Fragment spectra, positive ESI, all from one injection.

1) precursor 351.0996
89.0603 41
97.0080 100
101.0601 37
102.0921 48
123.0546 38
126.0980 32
Ion formula C19H20KO4+; adduct and structure open. This ion alone may not settle the call. Retention time: 1964 s. Energy setting: 27.5.

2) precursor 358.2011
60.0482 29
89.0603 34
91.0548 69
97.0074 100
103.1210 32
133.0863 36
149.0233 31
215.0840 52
Tentative composition C21H28NO4+. A better scan would help confirm this. Much of the strong signal is not assigned to this ion. Retention time: 1964 s. Energy setting: 27.5.

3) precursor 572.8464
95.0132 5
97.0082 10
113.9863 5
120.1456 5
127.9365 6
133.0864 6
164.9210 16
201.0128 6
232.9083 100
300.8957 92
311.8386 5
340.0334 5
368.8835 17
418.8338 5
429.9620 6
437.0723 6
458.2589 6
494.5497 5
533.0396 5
Reads as inorganic or metal-containing ion. Retention time: 1965 s. Energy setting: 27.5.

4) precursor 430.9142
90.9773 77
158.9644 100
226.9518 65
Reads as salt cluster ion (C6H6O12Na7+). Retention time: 1966 s. Energy setting: 27.5.

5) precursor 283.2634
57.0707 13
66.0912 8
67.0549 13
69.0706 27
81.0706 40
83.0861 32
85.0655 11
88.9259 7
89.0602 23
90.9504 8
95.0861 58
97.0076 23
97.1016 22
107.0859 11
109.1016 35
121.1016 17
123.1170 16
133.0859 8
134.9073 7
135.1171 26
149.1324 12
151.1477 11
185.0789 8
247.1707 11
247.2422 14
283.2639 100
Likely formula C18H34O2 ([M+H]+, ion C18H35O2+). The spectrum may be mixed. Retention time: 1967 s. Energy setting: 27.5.
Assigned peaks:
57.0707: C4H9+
67.0549: C5H7+
69.0706: C5H9+
81.0706: C6H9+
83.0861: C6H11+
85.0655: C5H9O+
95.0861: C7H11+
97.1016: C7H13+
107.0859: C8H11+
109.1016: C8H13+
121.1016: C9H13+
123.1170: C9H15+
135.1171: C10H15+
149.1324: C11H17+
247.2422: C18H31+ loss of 2 H2O
283.2639: C18H35O2+ (precursor)

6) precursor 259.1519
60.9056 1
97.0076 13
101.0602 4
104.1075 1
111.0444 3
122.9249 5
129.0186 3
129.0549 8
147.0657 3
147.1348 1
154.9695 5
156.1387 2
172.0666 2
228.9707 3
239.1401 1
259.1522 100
Low-mass fragments fit 156.1387 C9H18NO+, 104.1075 C5H14NO+. Formula: undetermined. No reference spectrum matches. Retention time: 1967 s. Energy setting: 27.5.

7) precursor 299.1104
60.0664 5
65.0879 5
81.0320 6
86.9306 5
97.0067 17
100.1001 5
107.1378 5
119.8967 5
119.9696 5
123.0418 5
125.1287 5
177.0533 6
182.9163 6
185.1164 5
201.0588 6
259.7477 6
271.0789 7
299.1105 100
Ion formula C12H20NaO7+; adduct and structure open. A better scan would help confirm this. Retention time: 1967 s. Energy setting: 27.5.

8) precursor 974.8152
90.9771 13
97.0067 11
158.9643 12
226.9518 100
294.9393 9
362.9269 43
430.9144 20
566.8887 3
Reads as salt cluster ion (C14H10O24F6Na13+). Retention time: 1969 s. Energy setting: 27.5.

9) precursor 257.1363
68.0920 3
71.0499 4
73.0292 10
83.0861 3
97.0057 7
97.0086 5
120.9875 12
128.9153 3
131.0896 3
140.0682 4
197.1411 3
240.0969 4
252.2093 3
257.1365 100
Low-mass fragments fit 83.0861 C6H11+, 73.0292 C3H5O2+, 71.0499 C4H7O+. Formula: undetermined. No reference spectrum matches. Retention time: 1970 s. Energy setting: 27.5.

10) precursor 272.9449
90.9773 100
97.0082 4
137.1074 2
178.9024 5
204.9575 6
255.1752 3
Reads as inorganic or metal-containing ion. The spectrum may be mixed. Retention time: 1972 s. Energy setting: 27.5.

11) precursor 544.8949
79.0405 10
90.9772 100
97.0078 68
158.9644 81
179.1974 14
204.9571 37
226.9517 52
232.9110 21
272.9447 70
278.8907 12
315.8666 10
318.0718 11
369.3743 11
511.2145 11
Reads as inorganic or metal-containing ion. Retention time: 1973 s. Energy setting: 27.5.

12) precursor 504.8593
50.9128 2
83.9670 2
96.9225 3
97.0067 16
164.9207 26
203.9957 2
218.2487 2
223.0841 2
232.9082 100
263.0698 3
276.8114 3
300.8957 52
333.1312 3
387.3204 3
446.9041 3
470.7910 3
Reads as inorganic or metal-containing ion. Retention time: 1974 s. Energy setting: 27.5.

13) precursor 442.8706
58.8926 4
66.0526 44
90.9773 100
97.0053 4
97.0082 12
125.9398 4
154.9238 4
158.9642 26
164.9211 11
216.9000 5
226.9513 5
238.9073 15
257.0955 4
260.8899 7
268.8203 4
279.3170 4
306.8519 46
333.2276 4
Reads as inorganic or metal-containing ion. Retention time: 1975 s. Energy setting: 27.5.

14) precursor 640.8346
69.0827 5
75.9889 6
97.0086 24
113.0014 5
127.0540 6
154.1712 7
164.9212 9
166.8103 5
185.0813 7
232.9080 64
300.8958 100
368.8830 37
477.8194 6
Reads as inorganic or metal-containing ion. Retention time: 1975 s. Energy setting: 27.5.

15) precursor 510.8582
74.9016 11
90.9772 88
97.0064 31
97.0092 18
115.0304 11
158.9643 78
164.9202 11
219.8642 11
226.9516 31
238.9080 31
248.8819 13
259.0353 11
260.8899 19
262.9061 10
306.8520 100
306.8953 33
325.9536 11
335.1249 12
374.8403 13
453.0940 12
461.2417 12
Reads as inorganic or metal-containing ion. Retention time: 1975 s. Energy setting: 27.5.

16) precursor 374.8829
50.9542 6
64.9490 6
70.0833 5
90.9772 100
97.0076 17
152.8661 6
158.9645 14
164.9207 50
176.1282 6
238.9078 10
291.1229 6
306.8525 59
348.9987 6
Reads as inorganic or metal-containing ion. Retention time: 1976 s. Energy setting: 27.5.

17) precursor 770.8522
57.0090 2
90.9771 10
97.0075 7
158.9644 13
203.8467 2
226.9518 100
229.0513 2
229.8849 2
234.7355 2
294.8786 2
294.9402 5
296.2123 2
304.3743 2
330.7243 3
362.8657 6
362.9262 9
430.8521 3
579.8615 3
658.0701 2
Reads as salt cluster ion (C11H11O22Na12+). A better scan would help confirm this. Retention time: 1977 s. Energy setting: 27.5.

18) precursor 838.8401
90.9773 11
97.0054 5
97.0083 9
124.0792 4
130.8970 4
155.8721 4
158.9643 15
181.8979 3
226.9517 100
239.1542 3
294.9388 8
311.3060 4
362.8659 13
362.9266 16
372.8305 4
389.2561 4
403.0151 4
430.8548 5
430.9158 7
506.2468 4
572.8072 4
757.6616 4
Reads as salt cluster ion (C12H12O24Na13+). A better scan would help confirm this. Retention time: 1978 s. Energy setting: 27.5.

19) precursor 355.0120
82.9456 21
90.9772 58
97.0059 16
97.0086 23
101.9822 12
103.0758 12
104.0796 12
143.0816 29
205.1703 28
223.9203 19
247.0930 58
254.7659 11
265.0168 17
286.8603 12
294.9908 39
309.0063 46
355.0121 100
Neutral losses: CH2O2 to 309.0063, C2H4O2 to 294.9908. Low-mass fragments fit 143.0816 C6H11N2O2+, 103.0758 C5H11O2+. Formula: undetermined. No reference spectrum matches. The spectrum may be mixed. Retention time: 1978 s. Energy setting: 27.5.

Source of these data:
Organism: Homo sapiens
Mass spectrometer: Thermo Q Exactive Orbitrap
Preparation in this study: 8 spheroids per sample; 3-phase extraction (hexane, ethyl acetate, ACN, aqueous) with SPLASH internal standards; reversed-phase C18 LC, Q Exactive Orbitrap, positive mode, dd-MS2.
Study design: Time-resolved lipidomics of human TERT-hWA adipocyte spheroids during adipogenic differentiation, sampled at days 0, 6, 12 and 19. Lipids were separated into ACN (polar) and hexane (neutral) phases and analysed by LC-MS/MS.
Treatment: adipogenic differentiation cocktail
Extract: hexane phase
Method: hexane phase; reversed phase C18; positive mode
Material: Adipocyte spheroids
Strain: TERT-hWA
Time: day 19
Project: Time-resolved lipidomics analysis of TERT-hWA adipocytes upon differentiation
